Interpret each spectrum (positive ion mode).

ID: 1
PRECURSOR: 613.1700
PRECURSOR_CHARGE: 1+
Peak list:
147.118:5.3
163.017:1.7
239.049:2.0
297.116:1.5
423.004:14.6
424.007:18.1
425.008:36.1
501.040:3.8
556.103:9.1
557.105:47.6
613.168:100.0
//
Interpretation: Fragments with one fitting formula: 147.118 C11H15+. No confident formula. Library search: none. It comes off at 528 s.

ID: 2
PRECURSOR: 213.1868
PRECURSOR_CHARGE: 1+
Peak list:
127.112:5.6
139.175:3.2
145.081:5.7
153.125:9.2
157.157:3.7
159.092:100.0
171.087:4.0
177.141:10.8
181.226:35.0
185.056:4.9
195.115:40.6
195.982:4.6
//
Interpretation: Composition C13H25O2+; not identified further. This scan alone may not settle the call. Much of the strong signal is not assigned to this ion. It comes off at 714 s.

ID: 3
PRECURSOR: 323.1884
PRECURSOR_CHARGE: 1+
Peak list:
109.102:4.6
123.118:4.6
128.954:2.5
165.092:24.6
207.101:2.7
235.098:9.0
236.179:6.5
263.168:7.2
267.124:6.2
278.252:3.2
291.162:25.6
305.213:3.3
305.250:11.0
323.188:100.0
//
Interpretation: Best ion formula, uncertain: C18H27O5+. Estimated probability 0.61. It comes off at 491 s.
Peak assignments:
  109.102 C8H13+
  123.118 C9H15+
  165.092 C10H13O2+
  235.098 C13H15O4+ (loss of C5H12O)
  236.179 C15H24O2+•
  267.124 C14H19O5+ (loss of C4H8)
  291.162 C17H23O4+ (loss of CH4O)
  323.188 C18H27O5+ (precursor)

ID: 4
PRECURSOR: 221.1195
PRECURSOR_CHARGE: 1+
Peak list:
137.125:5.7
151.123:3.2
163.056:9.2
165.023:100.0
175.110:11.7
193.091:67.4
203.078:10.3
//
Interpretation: Composition C13H17O3+; not identified further. This scan alone may not settle the call. Much of the strong signal is not assigned to this ion. It comes off at 588 s.

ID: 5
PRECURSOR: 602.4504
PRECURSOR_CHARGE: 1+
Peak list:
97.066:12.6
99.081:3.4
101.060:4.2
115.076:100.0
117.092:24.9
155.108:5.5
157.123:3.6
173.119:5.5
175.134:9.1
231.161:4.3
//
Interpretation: Likely formula C29H60O11 ([M+NH4]+, ion C29H64NO11+). Estimated probability 0.70. It comes off at 570 s.
Structure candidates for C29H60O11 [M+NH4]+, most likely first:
  6% CC(O)COC(C)COC(C)COC(C)COC(C)COC(C)COC(C)COC(C)COC(C)COCCO (in silico)
  5% CC(CO)OCC(C)OCC(C)OCC(C)OCC(C)OCC(C)OCC(C)OCC(C)OCC(C)OCCO (in silico)
  4% CCOCC(O)COC(C)COC(C)COC(C)COC(C)COC(C)COC(C)COC(C)COC(C)CO
  3% CC(O)COC(C)COC(C)COC(C)COC(C)COC(C)COC(C)COC(C)COC(C)COC(C)O (in silico)
  82% not listed
Peak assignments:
  97.066 C6H9O+
  101.060 C5H9O2+
  115.076 C6H11O2+
  117.092 C6H13O2+
  155.108 C9H15O2+
  173.119 C9H17O3+
  175.134 C9H19O3+
  231.161 C12H23O4+

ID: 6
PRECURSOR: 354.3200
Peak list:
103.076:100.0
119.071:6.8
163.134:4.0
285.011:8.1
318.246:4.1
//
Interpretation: Fragments with one fitting formula: 119.071 C5H11O3+, 103.076 C5H11O2+. No confident formula. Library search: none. It comes off at 651 s.

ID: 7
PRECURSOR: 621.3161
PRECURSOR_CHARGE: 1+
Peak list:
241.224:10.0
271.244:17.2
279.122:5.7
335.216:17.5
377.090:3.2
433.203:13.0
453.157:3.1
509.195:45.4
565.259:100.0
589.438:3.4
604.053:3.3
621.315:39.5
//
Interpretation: Composition C33H51O7P2+; not identified further. This scan alone may not settle the call. It comes off at 569 s.

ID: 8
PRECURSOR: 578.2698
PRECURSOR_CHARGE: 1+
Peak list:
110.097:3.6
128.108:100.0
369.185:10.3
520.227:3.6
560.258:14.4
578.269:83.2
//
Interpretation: Neutral losses: H2O to 560.258. Candidate ion formulas, none certain: C35H36N3O5+ 0.67. The first would be C35H35N3O5 as [M+H]+. Assuming C35H36N3O5+: fragment formulas: 560.258 C35H34N3O4+, 369.185 C21H25N2O4+, 128.108 C7H14NO+. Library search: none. It comes off at 485 s.

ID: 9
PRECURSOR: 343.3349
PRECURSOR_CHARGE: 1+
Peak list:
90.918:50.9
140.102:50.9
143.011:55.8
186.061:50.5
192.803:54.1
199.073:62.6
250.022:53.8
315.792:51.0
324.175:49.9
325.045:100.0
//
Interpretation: Best ion formula, uncertain: C20H43N2O2+. It comes off at 687 s.

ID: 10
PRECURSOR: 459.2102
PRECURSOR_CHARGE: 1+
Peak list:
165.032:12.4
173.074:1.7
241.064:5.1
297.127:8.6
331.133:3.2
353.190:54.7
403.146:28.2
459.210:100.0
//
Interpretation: Neutral losses: C4H8 to 403.146. Candidate ion formulas, none certain: C22H37O6P2+ 0.36. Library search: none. It comes off at 715 s.

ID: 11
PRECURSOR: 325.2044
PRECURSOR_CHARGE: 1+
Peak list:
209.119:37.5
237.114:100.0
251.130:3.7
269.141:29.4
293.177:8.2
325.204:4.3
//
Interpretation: Likely formula C18H28O5 ([M+H]+, ion C18H29O5+). Estimated probability 0.82. It comes off at 546 s.
Peak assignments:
  209.119 C12H17O3+
  237.114 C13H17O4+ (loss of C5H12O)
  269.141 C14H21O5+ (loss of C4H8)
  293.177 C17H25O4+ (loss of CH4O)
  325.204 C18H29O5+ (precursor)

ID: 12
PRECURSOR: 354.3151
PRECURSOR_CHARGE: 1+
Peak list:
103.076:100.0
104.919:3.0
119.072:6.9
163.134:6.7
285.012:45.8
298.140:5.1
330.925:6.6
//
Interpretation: Fragments with one fitting formula: 119.072 C5H11O3+, 103.076 C5H11O2+. No confident formula. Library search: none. It comes off at 511 s.

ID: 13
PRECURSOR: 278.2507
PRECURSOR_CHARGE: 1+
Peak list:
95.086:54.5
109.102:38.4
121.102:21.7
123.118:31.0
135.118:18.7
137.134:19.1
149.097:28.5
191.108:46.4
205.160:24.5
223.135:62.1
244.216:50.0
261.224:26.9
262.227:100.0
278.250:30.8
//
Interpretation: Composition C18H32NO+; not identified further. This scan alone may not settle the call. Estimated probability 0.96. It comes off at 516 s.
Peak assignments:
  95.086 C7H11+
  109.102 C8H13+
  121.102 C9H13+
  123.118 C9H15+
  135.118 C10H15+
  137.134 C10H17+
  149.097 C10H13O+
  205.160 C14H21O+ (loss of C4H11N)
  261.224 C18H29O+ (loss of NH3)
  278.250 C18H32NO+ (precursor)

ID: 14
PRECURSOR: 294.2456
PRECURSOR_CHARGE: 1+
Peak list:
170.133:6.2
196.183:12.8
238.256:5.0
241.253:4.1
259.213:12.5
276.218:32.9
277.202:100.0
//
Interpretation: Composition C18H32NO2+; not identified further. This scan alone may not settle the call. It comes off at 518 s.

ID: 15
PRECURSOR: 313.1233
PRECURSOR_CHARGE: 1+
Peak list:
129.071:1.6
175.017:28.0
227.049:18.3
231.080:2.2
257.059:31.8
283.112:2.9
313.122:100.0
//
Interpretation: Neutral losses: C4H8 to 257.059. Fragments with one fitting formula: 129.071 C10H9+. Candidate ion formulas, none certain: C15H22O5P+ 0.24; C16H22ClO4+ 0.08. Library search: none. It comes off at 626 s.

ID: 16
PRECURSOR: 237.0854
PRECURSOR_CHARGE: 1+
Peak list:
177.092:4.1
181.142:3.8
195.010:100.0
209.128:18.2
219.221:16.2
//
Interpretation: Reads as calcium adduct ion (CaC8H21O3S+). This scan alone may not settle the call. Estimated probability 0.91. It comes off at 582 s.

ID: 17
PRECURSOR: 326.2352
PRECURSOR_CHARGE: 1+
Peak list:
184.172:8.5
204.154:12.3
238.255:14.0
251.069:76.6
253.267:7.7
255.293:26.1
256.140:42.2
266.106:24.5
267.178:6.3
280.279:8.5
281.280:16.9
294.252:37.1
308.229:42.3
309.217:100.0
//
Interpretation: Best ion formula, uncertain: C18H32NO4+. Much of the strong signal is not assigned to this ion. It comes off at 696 s.

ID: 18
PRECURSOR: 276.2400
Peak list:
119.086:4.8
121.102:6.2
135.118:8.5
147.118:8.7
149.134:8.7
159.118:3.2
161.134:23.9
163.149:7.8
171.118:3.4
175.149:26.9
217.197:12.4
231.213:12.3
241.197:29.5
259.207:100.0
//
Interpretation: No confident formula. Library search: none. It comes off at 645 s.

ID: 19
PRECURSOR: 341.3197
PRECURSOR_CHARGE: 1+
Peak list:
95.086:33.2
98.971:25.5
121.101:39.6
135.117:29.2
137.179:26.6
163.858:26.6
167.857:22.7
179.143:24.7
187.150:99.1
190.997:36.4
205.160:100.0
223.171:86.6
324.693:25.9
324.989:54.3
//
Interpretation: Fragments with one fitting formula: 135.117 C10H15+, 95.086 C7H11+. No confident formula. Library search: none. It comes off at 614 s.

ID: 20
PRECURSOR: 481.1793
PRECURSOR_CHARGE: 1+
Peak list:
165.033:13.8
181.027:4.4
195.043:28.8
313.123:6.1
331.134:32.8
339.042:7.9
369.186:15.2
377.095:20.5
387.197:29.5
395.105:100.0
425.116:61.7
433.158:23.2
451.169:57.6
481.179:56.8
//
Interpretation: Neutral losses: CH2O to 451.169, C4H8 to 425.116. Candidate ion formulas, none certain: C20H35O9P2+ 0.29. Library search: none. It comes off at 603 s.

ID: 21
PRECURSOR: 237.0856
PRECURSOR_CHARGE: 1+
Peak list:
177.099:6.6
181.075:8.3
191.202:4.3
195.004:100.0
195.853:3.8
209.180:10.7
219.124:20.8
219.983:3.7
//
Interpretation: Reads as calcium adduct ion (CaC8H21O3S+). This scan alone may not settle the call. Estimated probability 0.91. It comes off at 516 s.

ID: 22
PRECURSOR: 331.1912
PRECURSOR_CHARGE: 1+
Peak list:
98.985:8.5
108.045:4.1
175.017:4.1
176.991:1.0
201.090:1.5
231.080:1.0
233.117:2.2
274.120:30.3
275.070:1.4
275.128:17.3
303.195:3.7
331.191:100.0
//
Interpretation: Best ion formula, uncertain: C18H28NaO4+. Estimated probability 0.51. It comes off at 482 s.
Peak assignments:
  201.090 C11H14NaO2+
  233.117 C12H18NaO3+ (loss of C6H10O)
  274.120 C14H19NaO4+•
  275.128 C14H20NaO4+ (loss of C4H8)
  303.195 C17H28NaO3+ (loss of CO)
  331.191 C18H28NaO4+ (precursor)

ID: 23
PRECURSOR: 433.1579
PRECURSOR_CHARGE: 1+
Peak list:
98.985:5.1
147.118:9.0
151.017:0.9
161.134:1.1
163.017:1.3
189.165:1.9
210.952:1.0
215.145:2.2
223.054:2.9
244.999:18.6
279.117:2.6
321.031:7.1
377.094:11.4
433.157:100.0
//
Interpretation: Neutral losses: C4H8 to 377.094. Fragments with one fitting formula: 161.134 C12H17+, 147.118 C11H15+. Candidate ion formulas, none certain: C19H31O7P2+ 0.40; C24H27NaO4P+ 0.13. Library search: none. It comes off at 679 s.

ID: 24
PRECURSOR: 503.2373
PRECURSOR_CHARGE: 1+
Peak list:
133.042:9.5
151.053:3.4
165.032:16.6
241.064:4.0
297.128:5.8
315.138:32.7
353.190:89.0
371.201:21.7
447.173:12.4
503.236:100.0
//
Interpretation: Neutral losses: C4H8 to 447.173. Candidate ion formulas, none certain: C24H41O7P2+ 0.50. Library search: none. It comes off at 649 s.

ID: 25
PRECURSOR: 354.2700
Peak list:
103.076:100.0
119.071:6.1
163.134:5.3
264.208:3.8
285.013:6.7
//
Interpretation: Fragments with one fitting formula: 163.134 C8H19O3+, 119.071 C5H11O3+, 103.076 C5H11O2+. No confident formula. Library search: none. It comes off at 709 s.

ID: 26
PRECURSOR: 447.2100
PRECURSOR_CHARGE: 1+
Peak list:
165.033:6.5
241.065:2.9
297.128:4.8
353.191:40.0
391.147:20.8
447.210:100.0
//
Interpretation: Neutral losses: C4H8 to 391.147. Candidate ion formulas, none certain: C21H37O6P2+ 0.37. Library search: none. It comes off at 594 s.

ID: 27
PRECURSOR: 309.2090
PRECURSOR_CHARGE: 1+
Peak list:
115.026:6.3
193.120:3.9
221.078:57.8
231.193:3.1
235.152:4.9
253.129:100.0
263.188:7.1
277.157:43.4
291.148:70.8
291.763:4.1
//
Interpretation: Composition C18H29O4+; not identified further. This scan alone may not settle the call. Much of the strong signal is not assigned to this ion. It comes off at 550 s.

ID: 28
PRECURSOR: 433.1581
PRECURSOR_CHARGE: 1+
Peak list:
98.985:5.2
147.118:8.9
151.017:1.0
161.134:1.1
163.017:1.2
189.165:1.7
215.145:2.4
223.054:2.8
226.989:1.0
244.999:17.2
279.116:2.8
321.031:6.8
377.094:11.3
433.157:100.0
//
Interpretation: Neutral losses: C4H8 to 377.094. Fragments with one fitting formula: 161.134 C12H17+, 147.118 C11H15+. Candidate ion formulas, none certain: C19H31O7P2+ 0.44; C24H27NaO4P+ 0.10. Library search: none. It comes off at 484 s.

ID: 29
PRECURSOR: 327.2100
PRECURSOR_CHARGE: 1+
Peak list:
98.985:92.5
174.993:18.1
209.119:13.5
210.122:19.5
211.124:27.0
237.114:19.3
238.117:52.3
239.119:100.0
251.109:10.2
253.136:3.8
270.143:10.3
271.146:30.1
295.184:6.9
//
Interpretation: Best ion formula, uncertain: C20H27N2O2+. This scan alone may not settle the call. It comes off at 562 s.

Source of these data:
Species: Mus musculus
Instrument: LTQ Orbitrap Velos
Preparation in this study: Lipid extraction from about 2x10^5 dendritic cells; LC-MS in positive ion mode on an LTQ Orbitrap Velos.
This injection: method: lipidomics, positive mode, LTQ Orbitrap Velos; treatment: West Nile virus wild type (WNV-NY); material: dendritic cells; time: 8 h
Project: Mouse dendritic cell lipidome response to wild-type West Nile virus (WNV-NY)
